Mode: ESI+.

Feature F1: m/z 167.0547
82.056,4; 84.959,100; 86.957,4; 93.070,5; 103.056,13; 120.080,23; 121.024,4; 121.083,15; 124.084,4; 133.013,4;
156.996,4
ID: Formula: undetermined. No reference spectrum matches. Observed at 2.9 min.

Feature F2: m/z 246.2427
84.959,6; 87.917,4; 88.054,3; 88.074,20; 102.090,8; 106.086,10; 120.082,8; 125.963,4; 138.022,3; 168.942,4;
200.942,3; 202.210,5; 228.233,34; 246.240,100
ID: Fragments with one fitting formula: 106.086 C4H12NO2+. Formula: undetermined. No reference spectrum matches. Observed at 3.6 min.

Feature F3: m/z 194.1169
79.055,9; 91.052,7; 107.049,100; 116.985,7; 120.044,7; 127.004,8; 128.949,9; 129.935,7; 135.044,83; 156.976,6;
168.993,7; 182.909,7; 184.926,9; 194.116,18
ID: Ion formula C11H16NO2+; adduct and structure open. A better scan would help confirm this. Observed at 2.7 min.
Peak formulas, by exact mass: m/z 194.116 C11H16NO2+ precursor | m/z 135.044 C8H7O2+ | m/z 120.044 C7H6NO+ | m/z 107.049 C7H7O+ | m/z 79.055 C6H7+

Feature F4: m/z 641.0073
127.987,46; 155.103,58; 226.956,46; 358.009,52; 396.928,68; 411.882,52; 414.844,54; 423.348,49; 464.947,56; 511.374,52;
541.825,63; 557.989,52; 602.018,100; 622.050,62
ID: Likely inorganic or metal-containing ion. Observed at 2.9 min.

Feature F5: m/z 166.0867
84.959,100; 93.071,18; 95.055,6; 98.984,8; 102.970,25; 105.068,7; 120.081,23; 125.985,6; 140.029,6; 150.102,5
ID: Ion formula C9H12NO2+; adduct and structure open. Some main peaks are unassigned, so the spectrum may be mixed. Observed at 4.0 min.

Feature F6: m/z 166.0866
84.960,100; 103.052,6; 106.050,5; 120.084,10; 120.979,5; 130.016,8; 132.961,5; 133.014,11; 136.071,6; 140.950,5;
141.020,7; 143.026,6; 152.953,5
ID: Ion formula C9H12NO2+; adduct and structure open. A better scan would help confirm this. Some main peaks are unassigned, so the spectrum may be mixed. Observed at 3.0 min.

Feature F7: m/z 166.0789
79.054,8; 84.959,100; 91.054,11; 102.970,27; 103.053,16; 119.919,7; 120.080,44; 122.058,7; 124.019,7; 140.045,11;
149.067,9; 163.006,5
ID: Fragments with one fitting formula: 91.054 C7H7+. Formula: undetermined. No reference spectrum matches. Observed at 3.7 min.

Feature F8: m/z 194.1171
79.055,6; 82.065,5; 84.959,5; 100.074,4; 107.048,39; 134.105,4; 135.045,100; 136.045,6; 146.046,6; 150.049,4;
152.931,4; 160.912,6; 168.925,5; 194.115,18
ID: Ion formula C11H16NO2+; adduct and structure open. A better scan would help confirm this. Observed at 3.8 min.

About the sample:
Mass spectrometer: maXis
Study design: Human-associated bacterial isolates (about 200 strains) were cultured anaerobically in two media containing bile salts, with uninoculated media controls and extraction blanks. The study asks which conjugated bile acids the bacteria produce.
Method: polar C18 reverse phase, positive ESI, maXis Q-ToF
Run type: blank
Title: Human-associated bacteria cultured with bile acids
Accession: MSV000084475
